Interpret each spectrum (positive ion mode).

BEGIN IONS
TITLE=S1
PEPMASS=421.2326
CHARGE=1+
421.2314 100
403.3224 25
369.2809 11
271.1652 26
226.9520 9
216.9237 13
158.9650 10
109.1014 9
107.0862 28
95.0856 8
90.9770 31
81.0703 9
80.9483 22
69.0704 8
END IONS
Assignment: Low-mass fragments fit 109.1014 C8H13+, 107.0862 C8H11+, 95.0856 C7H11+, 81.0703 C6H9+, 69.0704 C5H9+. tR 6.8 min.

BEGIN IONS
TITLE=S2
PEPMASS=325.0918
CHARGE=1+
265.1594 2
247.1492 2
203.0876 2
202.0841 100
184.0734 3
182.0813 3
164.0710 7
163.0393 73 C9H7O3+
146.0580 20
145.0288 3
126.0918 2
END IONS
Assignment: [M+H-H2O]+ of C15H18O9; probably Caffeic acid hexoside, O=C(C=Cc1ccc(O)c(O)c1)OC1OC(CO)C(O)C(O)C1O or a near isomer. Likely class: Cinnamic acids and derivatives. Estimated probability 0.74. tR 3.2 min.
Candidates for C15H18O9 [M+H-H2O]+, with the chance of each: Caffeic acid hexoside, O=C(C=Cc1ccc(O)c(O)c1)OC1OC(CO)C(O)C(O)C1O 0.18; O=C(C=Cc1ccc(O)c(O)c1)OC1C(O)OC(CO)C(O)C1O 0.04; O=CC(OC(=O)C=Cc1ccc(O)c(O)c1)C(O)C(O)C(O)CO 0.03; not listed 0.75

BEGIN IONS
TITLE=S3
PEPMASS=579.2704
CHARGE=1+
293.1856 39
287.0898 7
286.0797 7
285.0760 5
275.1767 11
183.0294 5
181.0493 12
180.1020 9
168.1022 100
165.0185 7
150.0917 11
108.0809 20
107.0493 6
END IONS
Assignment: Low-mass fragments fit 150.0917 C9H12NO+, 108.0809 C7H10N+, 107.0493 C7H7O+. tR 4.9 min.

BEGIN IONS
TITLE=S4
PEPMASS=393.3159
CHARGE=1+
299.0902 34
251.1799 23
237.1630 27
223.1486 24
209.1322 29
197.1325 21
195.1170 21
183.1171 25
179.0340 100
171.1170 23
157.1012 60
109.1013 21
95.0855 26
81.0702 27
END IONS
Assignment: Low-mass fragments fit 171.1170 C13H15+, 157.1012 C12H13+, 109.1013 C8H13+, 95.0855 C7H11+, 81.0702 C6H9+. tR 4.8 min.

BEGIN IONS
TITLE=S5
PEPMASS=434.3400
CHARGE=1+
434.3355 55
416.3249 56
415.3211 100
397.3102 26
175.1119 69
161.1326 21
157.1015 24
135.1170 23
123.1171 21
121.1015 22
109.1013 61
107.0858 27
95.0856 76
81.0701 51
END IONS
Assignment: Low-mass fragments fit 161.1326 C12H17+, 157.1015 C12H13+, 135.1170 C10H15+, 123.1171 C9H15+, 121.1015 C9H13+, 109.1013 C8H13+, 107.0858 C8H11+, 95.0856 C7H11+, 81.0701 C6H9+. tR 5.0 min.

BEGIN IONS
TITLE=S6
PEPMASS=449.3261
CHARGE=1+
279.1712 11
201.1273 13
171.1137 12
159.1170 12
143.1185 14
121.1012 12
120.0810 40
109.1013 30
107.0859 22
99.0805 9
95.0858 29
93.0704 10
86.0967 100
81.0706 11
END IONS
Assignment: Low-mass fragments fit 159.1170 C12H15+, 143.1185 C7H15N2O+, 121.1012 C9H13+, 120.0810 C8H10N+, 109.1013 C8H13+, 107.0859 C8H11+, 99.0805 C6H11O+, 95.0858 C7H11+, 93.0704 C7H9+, 86.0967 C5H12N+, 81.0706 C6H9+. Possible markers: 120.0810 (phenylalanine immonium), 86.0967 (leucine or isoleucine immonium). tR 3.5 min.

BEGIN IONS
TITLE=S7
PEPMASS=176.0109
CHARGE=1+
176.0110 25 C7H7KNO2+ (precursor)
159.0764 5
158.1176 4
140.1070 10
133.0246 3
132.0211 100 C6H7KN+ loss of CO2
116.0706 12
115.0867 10
113.0710 4
112.1122 4
112.0757 21
101.0598 7
70.0655 34
60.0561 7
END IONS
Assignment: Tentative composition C7H7KNO2+. This ion alone may not settle the call. Estimated probability 0.57. tR 0.2 min.

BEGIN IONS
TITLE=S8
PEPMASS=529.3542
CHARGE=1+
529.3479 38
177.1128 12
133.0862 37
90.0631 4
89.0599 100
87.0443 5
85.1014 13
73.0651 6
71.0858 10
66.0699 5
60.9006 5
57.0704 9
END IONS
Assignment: Low-mass fragments fit 133.0862 C6H13O3+, 89.0599 C4H9O2+, 85.1014 C6H13+, 73.0651 C4H9O+, 71.0858 C5H11+, 57.0704 C4H9+. Possible markers: 133.0862 (polyethylene glycol unit), 89.0599 (polyethylene glycol unit). tR 6.3 min.

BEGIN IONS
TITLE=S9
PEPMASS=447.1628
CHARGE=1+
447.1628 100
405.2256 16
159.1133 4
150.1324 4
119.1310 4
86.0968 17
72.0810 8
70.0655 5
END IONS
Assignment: Low-mass fragments fit 159.1133 C7H15N2O2+, 86.0968 C5H12N+, 72.0810 C4H10N+, 70.0655 C4H8N+. Possible markers: 86.0968 (leucine or isoleucine immonium), 70.0655 (proline immonium). tR 2.5 min.

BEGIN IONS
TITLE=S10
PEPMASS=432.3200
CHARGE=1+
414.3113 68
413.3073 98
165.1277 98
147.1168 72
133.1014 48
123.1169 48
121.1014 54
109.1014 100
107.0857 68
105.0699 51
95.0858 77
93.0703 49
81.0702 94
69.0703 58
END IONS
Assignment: Tentative composition C27H43O4+. What was isolated is the M+1 isotope of that ion. Estimated probability 0.65. tR 4.2 min.

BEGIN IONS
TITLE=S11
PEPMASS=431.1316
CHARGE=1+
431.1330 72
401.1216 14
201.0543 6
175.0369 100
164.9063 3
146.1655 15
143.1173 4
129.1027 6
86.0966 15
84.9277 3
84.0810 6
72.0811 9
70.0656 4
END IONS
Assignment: Precursor loses CH2O to 401.1216. Low-mass fragments fit 146.1655 C7H20N3+, 129.1027 C6H13N2O+, 86.0966 C5H12N+, 84.0810 C5H10N+, 72.0811 C4H10N+. Possible markers: 86.0966 (leucine or isoleucine immonium). tR 2.3 min.

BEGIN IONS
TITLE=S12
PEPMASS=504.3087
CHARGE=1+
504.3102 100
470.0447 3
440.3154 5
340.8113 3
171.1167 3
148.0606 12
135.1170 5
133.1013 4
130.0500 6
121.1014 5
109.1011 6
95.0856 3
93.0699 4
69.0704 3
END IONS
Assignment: Ranked ion formulas (unconfirmed): C25H47NO7P+ (74% of fragment height). Low-mass fragments fit 171.1167 C13H15+, 148.0606 C5H10NO4+, 135.1170 C10H15+, 133.1013 C10H13+, 130.0500 C5H8NO3+, 121.1014 C9H13+, 109.1011 C8H13+, 95.0856 C7H11+, 93.0699 C7H9+, 69.0704 C5H9+. tR 4.4 min.

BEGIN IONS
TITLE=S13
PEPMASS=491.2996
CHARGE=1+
469.2125 75
455.2823 56
207.2315 50
135.1165 51 C10H15+
121.1015 90 C9H13+
109.1016 100 C8H13+
107.0856 71 C8H11+
95.0863 78 C7H11+
93.0702 77 C7H9+
83.0858 49 C6H11+
81.0703 52 C6H9+
END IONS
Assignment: Tentative composition C28H43O7+. Estimated probability 0.66. tR 3.8 min.

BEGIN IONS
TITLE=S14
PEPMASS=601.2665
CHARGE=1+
527.8450 5
492.4408 5
446.2171 5 C24H32NO7+
315.1693 8
308.0635 24
307.0588 20 C16H9N3O4+•
303.1384 7 C21H19O2+
300.1449 5
299.1393 100 C17H19N2O3+
285.1242 9 C16H17N2O3+
265.0338 4 C12H9O7+
77.9882 4
END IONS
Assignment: Ion C33H37N4O7+, likely [M+H]+ of C33H36N4O7; structure open. Likely class: Tetrapyrroles and derivatives. Estimated probability 0.88. tR 4.9 min.

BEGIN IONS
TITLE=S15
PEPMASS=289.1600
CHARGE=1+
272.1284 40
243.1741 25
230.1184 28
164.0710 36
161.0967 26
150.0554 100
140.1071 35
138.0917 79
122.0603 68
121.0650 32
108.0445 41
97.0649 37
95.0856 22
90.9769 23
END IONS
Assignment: Low-mass fragments fit 140.1071 C8H14NO+, 138.0917 C8H12NO+, 97.0649 C6H9O+, 95.0856 C7H11+. tR 3.5 min.

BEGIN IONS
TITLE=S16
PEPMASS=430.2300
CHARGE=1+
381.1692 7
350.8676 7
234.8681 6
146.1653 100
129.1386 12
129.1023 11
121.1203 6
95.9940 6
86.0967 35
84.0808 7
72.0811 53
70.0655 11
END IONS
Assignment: Ranked ion formulas (unconfirmed): C18H32N5O7+ (74% of fragment height). Low-mass fragments fit 146.1653 C7H20N3+, 129.1386 C7H17N2+, 129.1023 C6H13N2O+, 86.0967 C5H12N+, 84.0808 C5H10N+, 72.0811 C4H10N+, 70.0655 C4H8N+. Possible markers: 86.0967 (leucine or isoleucine immonium). tR 2.4 min.

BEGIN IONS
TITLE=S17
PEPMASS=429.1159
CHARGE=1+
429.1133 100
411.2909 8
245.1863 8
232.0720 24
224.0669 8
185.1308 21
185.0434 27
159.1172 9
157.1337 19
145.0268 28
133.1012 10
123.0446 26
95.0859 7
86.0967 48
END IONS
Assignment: Low-mass fragments fit 159.1172 C12H15+, 157.1337 C8H17N2O+, 133.1012 C10H13+, 123.0446 C7H7O2+, 95.0859 C7H11+, 86.0967 C5H12N+. Possible markers: 86.0967 (leucine or isoleucine immonium). tR 3.3 min.

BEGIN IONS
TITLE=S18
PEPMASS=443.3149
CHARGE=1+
425.3462 18
305.2484 51 C20H33O2+
287.2373 26 C20H31O+
165.0912 34 C10H13O2+
149.0963 100 C10H13O+
135.1171 8 C10H15+
123.1168 10 C9H15+
119.0861 9 C9H11+
109.1013 23 C8H13+
107.0858 11 C8H11+
95.0856 28 C7H11+
83.0856 8 C6H11+
81.0703 20 C6H9+
69.0703 8 C5H9+
END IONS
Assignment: Tentative composition C28H43O4+. Estimated probability 0.70. tR 6.0 min.

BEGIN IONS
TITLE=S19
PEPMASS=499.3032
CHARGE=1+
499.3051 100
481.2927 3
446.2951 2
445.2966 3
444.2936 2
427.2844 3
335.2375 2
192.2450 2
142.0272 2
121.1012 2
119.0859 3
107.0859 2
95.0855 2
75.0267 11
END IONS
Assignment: Tentative composition C28H44NaO6+. tR 4.4 min.

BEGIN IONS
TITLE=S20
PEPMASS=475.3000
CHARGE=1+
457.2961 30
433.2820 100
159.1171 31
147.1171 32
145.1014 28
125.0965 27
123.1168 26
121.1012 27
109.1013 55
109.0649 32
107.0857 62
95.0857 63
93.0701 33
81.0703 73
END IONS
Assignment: Ranked ion formulas (unconfirmed): C23H43N2O8+ (92% of fragment height). Low-mass fragments fit 159.1171 C12H15+, 147.1171 C11H15+, 145.1014 C11H13+, 125.0965 C8H13O+, 123.1168 C9H15+, 121.1012 C9H13+, 109.1013 C8H13+, 109.0649 C7H9O+, 107.0857 C8H11+, 95.0857 C7H11+, 93.0701 C7H9+, 81.0703 C6H9+. tR 4.5 min.

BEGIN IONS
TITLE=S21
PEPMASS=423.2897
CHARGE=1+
423.2917 100 C28H39O3+ (precursor)
405.2776 66 C28H37O2+ loss of H2O
382.0384 95
377.0341 58
359.0222 77
197.1329 65 C15H17+
171.1175 30 C13H15+
157.1014 31 C12H13+
109.1015 73 C8H13+
107.0858 67 C8H11+
105.0702 31 C8H9+
95.0857 37 C7H11+
81.0702 62 C6H9+
69.0704 35 C5H9+
END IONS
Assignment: Tentative composition C28H39O3+. Estimated probability 0.83. tR 5.0 min.

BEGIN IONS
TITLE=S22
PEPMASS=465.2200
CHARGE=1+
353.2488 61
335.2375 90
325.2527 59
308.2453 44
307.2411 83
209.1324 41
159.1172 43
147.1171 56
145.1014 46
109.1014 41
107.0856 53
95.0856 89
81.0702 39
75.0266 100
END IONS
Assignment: Ranked ion formulas (unconfirmed): C27H33N2O3S+ (89% of fragment height). Low-mass fragments fit 159.1172 C12H15+, 147.1171 C11H15+, 145.1014 C11H13+, 109.1014 C8H13+, 107.0856 C8H11+, 95.0856 C7H11+, 81.0702 C6H9+. tR 4.2 min.

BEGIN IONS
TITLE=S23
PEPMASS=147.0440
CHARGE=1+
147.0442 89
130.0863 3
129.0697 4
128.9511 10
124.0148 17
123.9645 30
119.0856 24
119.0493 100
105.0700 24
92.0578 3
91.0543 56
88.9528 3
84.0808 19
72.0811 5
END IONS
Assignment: Precursor loses CO to 119.0493. Low-mass fragments fit 91.0543 C7H7+, 84.0808 C5H10N+, 72.0811 C4H10N+. Possible markers: 91.0543 (benzyl or tropylium), 84.0808 (lysine or pipecolate immonium). tR 3.4 min.

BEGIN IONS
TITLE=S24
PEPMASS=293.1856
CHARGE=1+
293.1853 5 C16H25N2O3+ (precursor)
275.2026 6
275.1753 5 C16H23N2O2+ loss of H2O
169.1062 3
168.1021 100 C9H14NO2+
151.1120 9 C10H15O+
150.0916 12 C9H12NO+
126.0919 7 C7H12NO+
108.0810 26 C7H10N+
107.0855 2
95.0859 5 C7H11+
95.0493 5 C6H7O+
83.0860 3
55.0550 3
END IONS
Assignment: Tentative composition C16H25N2O3+. This scan alone may not settle the call. Estimated probability 0.89. tR 4.7 min.

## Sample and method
Sample origin: Rattus norvegicus
Acquired on: Q Exactive
Preparation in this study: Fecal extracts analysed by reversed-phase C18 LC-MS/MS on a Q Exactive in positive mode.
Sample: material: feces; treatment: control diet; setting: chronic disruption of rhythms
Project: ONR Primary - Rat - fecal
Accession: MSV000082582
